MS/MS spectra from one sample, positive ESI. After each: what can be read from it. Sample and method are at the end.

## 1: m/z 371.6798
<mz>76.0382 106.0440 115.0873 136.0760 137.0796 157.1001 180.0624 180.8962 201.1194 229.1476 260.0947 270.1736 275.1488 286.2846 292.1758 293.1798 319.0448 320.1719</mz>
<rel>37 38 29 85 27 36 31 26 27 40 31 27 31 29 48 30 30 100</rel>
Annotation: Small ions: 115.0873 C5H11N2O+, 76.0382 C2H6NO2+. RT = 2.1 min

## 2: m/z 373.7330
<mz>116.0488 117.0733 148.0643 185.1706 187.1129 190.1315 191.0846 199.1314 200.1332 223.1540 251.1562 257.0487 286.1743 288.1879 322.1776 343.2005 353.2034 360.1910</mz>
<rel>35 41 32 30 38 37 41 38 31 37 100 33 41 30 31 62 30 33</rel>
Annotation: Unknown. RT = 3.1 min

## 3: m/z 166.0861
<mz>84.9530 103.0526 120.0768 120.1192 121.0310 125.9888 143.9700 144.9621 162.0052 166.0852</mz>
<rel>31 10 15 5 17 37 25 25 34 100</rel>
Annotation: Best ion formula, uncertain: C9H12NO2+. Much of the strong signal is not assigned to this ion. RT = 0.8 min

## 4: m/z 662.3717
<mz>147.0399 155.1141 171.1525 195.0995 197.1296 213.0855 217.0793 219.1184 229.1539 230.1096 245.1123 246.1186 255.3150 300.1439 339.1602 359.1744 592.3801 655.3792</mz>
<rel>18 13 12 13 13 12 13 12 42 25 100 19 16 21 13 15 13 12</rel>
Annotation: Unknown. RT = 3.7 min

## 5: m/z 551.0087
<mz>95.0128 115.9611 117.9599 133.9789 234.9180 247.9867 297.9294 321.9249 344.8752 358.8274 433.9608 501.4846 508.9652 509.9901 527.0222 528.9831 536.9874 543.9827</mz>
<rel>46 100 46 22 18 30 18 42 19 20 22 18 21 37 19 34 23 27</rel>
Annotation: Losses from the precursor: C3H6 to 508.9652. Small ions: 95.0128 C5H3O2+. RT = 10.0 min

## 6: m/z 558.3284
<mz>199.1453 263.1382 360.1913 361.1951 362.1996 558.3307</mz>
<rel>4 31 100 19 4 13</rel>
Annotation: Likely CC(C)C(N)C(=O)NC(C(=O)N1CCCC1C(=O)N1CCCC1C(=O)NC(Cc1ccccc1)C(=O)O)C(C)C or a close isomer (C29H43N5O6, [M+H]+). Likely class: Polypeptides. RT = 3.0 min.
Candidates for C29H43N5O6 [M+H]+, with the chance of each: CC(C)C(N)C(=O)NC(C(=O)N1CCCC1C(=O)N1CCCC1C(=O)NC(Cc1ccccc1)C(=O)O)C(C)C (77%) | other (23%)
Assigned peaks: 263.1382 C14H19N2O3+ | 360.1913 C19H26N3O4+ (C10H18N2O2 lost) | 558.3307 C29H44N5O6+ precursor

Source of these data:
Species: Staphylococcus aureus
Instrument: maXis
Preparation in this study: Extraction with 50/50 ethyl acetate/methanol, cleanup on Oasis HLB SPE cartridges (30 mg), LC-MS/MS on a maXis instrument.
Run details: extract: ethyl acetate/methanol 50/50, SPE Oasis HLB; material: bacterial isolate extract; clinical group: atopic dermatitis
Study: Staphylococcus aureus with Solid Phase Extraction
